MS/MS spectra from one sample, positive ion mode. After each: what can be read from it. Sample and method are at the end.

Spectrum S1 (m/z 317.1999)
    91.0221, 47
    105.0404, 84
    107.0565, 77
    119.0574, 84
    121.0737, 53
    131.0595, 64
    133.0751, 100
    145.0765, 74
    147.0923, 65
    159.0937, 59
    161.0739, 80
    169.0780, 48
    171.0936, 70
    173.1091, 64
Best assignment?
Fragments with one fitting formula: 145.0765 C9H9N2+. No formula scored well. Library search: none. Elutes at 266 s.

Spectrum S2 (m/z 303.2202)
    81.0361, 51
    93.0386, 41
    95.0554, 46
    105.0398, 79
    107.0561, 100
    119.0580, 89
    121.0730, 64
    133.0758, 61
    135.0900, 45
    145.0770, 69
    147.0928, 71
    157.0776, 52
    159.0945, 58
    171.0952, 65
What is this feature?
No formula scored well. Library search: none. Elutes at 278 s.

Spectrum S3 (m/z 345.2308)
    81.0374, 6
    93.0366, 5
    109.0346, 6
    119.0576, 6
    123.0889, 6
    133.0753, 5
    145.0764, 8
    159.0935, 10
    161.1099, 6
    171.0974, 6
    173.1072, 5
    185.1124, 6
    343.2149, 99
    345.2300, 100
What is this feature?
Fragments with one fitting formula: 173.1072 C11H13N2+, 145.0764 C9H9N2+. No formula scored well. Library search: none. Elutes at 278 s.

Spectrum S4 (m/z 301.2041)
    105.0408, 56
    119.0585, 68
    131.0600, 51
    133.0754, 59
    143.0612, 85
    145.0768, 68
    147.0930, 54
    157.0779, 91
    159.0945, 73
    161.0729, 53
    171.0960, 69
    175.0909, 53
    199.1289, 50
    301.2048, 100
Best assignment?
No formula scored well. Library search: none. Elutes at 285 s.

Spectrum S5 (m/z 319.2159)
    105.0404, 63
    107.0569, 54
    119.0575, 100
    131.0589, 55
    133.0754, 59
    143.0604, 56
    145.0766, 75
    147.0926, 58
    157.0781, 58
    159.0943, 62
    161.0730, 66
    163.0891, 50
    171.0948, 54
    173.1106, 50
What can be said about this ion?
Fragments with one fitting formula: 145.0766 C9H9N2+, 143.0604 C9H7N2+. No formula scored well. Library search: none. Elutes at 287 s.

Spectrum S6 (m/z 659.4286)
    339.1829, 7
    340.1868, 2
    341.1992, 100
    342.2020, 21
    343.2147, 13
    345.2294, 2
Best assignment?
Best ion formula, uncertain: C40H60NaO6+. This ion alone may not settle the call. Elutes at 287 s.

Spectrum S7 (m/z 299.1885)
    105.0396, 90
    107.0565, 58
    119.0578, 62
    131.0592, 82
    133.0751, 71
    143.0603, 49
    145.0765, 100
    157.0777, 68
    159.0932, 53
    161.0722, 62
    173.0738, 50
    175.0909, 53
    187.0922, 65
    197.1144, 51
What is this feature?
Fragments with one fitting formula: 145.0765 C9H9N2+. No formula scored well. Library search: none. Elutes at 291 s.

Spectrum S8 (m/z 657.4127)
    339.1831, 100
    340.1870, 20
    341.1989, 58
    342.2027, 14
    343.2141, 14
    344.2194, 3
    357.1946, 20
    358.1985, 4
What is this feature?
Candidate ion formulas, none certain: C37H57N2O8+, score 0.19. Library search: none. Elutes at 291 s.

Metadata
Source: Sarcophyton glaucum
Instrument: maXis
Sample metadata: material: soft coral crude extract; strain: S. glaucum clade F; extract: dichloromethane-methanol (1:1); setting: KB Channel; method: C18 reverse phase, ESI positive, maXis; latitude and longitude as deposited: 7.31 N, 134.52 E
Title: Sarcophyton coral samples from Palau
Repository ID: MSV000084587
